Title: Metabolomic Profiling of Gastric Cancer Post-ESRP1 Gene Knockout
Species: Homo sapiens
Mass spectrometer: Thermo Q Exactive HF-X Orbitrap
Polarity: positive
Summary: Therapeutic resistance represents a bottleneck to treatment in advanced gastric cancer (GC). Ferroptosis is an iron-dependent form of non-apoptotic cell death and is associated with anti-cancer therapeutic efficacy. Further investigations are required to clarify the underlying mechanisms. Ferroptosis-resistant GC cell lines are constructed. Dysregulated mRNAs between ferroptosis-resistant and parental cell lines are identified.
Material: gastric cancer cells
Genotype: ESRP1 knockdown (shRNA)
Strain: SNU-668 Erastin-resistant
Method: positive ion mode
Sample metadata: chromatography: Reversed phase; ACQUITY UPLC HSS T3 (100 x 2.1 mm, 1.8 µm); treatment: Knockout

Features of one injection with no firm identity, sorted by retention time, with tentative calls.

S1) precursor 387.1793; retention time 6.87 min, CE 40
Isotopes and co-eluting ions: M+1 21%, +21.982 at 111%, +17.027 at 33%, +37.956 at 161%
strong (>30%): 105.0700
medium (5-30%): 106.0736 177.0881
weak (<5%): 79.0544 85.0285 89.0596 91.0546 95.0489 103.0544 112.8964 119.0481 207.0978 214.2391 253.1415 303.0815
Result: Tentatively Cc1ccc(C2OC3COC(c4ccc(C)cc4)OC3C(C(O)CO)O2)cc1 (C22H26O6, [M+H]+).
Possible structures for C22H26O6 [M+H]+ (probability): 0.59 Cc1ccc(C2OC3COC(c4ccc(C)cc4)OC3C(C(O)CO)O2)cc1 | 0.41 none of these

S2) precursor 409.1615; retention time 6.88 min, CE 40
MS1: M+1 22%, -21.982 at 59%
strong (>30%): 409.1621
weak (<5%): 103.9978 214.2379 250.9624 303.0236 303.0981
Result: Tentative composition C22H26NaO6+.

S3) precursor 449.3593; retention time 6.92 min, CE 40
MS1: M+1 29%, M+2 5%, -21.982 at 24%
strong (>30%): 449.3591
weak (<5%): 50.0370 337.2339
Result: Ion C26H50NaO4+, likely [M+Na]+ of C26H50O4; structure open.

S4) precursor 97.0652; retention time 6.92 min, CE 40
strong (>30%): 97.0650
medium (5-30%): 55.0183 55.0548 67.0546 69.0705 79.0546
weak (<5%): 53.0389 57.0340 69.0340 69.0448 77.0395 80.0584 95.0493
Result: Mass differences fit H2O to 79.0546, CO to 69.0705, C2H2O to 55.0548, C3H6 to 55.0183. Fragments with one fitting formula: 95.0493 C6H7O+, 79.0546 C6H7+, 69.0705 C5H9+, 67.0546 C5H7+, 57.0340 C3H5O+, 55.0548 C4H7+, 55.0183 C3H3O+, 53.0389 C4H5+. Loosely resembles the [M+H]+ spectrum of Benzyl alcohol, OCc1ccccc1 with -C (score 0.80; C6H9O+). The spectrum may be mixed.

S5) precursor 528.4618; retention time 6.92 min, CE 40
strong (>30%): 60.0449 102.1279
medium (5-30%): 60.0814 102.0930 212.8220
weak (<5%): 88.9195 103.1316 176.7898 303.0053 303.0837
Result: Fragments with one fitting formula: 102.1279 C6H16N+, 60.0814 C3H10N+, 60.0449 C2H6NO+. Tentative formulas, best first: C31H62NO5+ (score 0.93, explains 60%). The spectrum may be mixed.

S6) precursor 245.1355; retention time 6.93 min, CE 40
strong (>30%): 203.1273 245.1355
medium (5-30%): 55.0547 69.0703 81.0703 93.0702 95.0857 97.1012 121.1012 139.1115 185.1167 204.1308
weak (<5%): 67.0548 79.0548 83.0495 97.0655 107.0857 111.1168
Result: Fragments with one fitting formula: 121.1012 C9H13+, 95.0857 C7H11+, 93.0702 C7H9+, 81.0703 C6H9+, 79.0548 C6H7+, 69.0703 C5H9+, 67.0548 C5H7+, 55.0547 C4H7+. The spectrum may be mixed.

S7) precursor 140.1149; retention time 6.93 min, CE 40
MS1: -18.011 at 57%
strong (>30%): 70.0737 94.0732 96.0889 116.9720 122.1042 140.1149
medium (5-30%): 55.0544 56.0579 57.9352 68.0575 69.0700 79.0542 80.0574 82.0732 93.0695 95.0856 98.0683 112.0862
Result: Mass differences fit H2O to 122.1042, C3H6 to 98.0683, C2H6O to 94.0732. Ion formula C9H15O+; adduct and structure open. What was isolated is the M+1 isotope of that ion.

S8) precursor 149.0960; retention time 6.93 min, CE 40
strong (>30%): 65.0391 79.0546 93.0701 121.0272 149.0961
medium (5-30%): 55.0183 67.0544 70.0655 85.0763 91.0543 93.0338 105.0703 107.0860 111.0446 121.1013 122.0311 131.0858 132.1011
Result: Fragments with one fitting formula: 131.0858 C10H11+, 121.1013 C9H13+, 107.0860 C8H11+, 105.0703 C8H9+, 93.0701 C7H9+, 93.0338 C6H5O+, 79.0546 C6H7+, 65.0391 C5H5+. The spectrum may be mixed.

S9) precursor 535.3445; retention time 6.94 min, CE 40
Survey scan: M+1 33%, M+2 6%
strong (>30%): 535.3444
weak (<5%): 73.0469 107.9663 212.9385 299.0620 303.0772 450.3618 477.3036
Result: Reads as siloxane background ion.

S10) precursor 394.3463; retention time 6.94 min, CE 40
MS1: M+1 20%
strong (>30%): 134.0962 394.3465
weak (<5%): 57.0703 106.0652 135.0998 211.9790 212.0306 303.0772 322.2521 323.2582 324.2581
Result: Tentatively DODPA, CC(C)(C)CC(C)(C)c1ccc(Nc2ccc(C(C)(C)CC(C)(C)C)cc2)cc1 (C28H43N, [M+H]+). Class: Benzene and substituted derivatives.
Possible structures for C28H43N [M+H]+ (probability): 0.70 DODPA, CC(C)(C)CC(C)(C)c1ccc(Nc2ccc(C(C)(C)CC(C)(C)C)cc2)cc1 | 0.12 CCCCCC(C)(C)c1ccc(Nc2ccc(C(C)(C)CCCCC)cc2)cc1 | 0.04 CCC(C)(C)C(C)(C)c1ccc(Nc2ccc(C(C)(C)C(C)(C)CC)cc2)cc1 | 0.14 none of these

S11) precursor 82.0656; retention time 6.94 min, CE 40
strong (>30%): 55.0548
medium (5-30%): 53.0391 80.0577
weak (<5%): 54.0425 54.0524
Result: Mass differences fit HCN to 55.0548. Tentative composition C5H8N+.

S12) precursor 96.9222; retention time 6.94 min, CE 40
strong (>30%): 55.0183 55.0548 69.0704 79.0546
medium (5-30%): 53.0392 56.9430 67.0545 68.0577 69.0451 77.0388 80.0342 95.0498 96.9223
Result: Unknown. The spectrum may be mixed.

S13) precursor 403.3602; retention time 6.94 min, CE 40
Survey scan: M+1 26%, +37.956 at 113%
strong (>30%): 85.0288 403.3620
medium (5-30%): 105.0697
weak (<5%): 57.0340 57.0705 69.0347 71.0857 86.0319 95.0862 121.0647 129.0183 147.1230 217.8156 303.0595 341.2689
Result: Fragments with one fitting formula: 105.0697 C8H9+, 85.0288 C4H5O2+. Tentative formulas, best first: C24H51O2S+ (score 0.13, explains 67%).

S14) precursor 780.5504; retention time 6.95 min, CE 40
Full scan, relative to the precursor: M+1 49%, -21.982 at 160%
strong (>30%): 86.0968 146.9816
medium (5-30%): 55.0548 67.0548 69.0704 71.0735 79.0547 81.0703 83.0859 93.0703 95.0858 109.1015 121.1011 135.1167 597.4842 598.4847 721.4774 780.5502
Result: Mass differences fit C3H9N to 721.4774. Ion C42H80NNaO8P+, likely [M+Na]+ of C42H80NO8P; structure open. Class: Glycerophospholipids.

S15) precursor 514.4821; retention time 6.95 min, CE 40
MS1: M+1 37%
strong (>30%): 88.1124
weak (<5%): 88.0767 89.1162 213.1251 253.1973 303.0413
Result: Tentative composition C31H64NO4+.

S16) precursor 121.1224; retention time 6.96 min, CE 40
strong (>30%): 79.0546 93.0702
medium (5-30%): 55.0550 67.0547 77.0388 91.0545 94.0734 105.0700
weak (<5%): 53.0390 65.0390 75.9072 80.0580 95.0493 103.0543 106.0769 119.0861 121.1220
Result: No confident match or formula. The spectrum may be mixed.

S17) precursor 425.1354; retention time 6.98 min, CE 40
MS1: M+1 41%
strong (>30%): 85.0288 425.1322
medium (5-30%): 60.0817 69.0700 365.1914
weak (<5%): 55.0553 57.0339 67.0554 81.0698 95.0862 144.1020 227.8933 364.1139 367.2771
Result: Tentative formulas, best first: C25H22NaO5+ (score 0.51, explains 53%). The first would be C25H22O5 as [M+Na]+. Assuming C25H22NaO5+: fragment formulas: 85.0288 C4H5O2+, 69.0700 C5H9+.

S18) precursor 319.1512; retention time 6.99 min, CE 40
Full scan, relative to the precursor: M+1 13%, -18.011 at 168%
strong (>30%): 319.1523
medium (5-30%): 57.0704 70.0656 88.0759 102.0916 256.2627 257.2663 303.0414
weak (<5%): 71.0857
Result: Fragments with one fitting formula: 102.0916 C5H12NO+, 88.0759 C4H10NO+, 71.0857 C5H11+, 70.0656 C4H8N+, 57.0704 C4H9+. Possible markers: 70.0656 (proline immonium).

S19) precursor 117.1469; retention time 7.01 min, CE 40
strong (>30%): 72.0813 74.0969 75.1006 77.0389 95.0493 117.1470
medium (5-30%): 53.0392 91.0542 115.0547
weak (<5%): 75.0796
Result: Mass differences fit C3H6 to 75.1006. Tentative composition C7H18N+. What was isolated is the M+1 isotope of that ion.

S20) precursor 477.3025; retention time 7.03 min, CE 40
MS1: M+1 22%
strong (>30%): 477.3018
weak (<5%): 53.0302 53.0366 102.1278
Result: Ion formula C22H46NaO9+; adduct and structure open. Another ion of the same compound would help confirm this.

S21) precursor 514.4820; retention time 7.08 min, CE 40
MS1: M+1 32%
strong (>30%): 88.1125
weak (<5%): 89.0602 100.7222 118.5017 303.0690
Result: Tentative composition C31H64NO4+. A better scan would help confirm this.

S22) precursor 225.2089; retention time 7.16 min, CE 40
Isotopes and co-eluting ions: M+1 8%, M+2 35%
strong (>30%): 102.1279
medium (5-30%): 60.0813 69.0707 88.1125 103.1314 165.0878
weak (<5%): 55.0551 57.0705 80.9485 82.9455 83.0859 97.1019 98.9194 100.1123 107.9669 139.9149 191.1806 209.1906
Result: Fragments with one fitting formula: 102.1279 C6H16N+, 88.1125 C5H14N+, 60.0813 C3H10N+.

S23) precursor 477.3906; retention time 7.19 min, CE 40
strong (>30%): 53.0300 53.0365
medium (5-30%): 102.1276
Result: Ion formula C28H54NaO4+; adduct and structure open. Another ion of the same compound would help confirm this. The spectrum may be mixed.

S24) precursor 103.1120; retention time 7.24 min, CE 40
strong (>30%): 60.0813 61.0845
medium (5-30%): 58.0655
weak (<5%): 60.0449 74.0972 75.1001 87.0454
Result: Fragments with one fitting formula: 60.0813 C3H10N+, 58.0655 C3H8N+. The spectrum may be mixed.

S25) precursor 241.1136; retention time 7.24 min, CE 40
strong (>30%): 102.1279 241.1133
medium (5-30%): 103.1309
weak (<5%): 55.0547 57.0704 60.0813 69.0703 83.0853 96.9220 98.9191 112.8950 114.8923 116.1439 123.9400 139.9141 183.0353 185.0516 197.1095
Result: Fragments with one fitting formula: 60.0813 C3H10N+. The spectrum may be mixed.
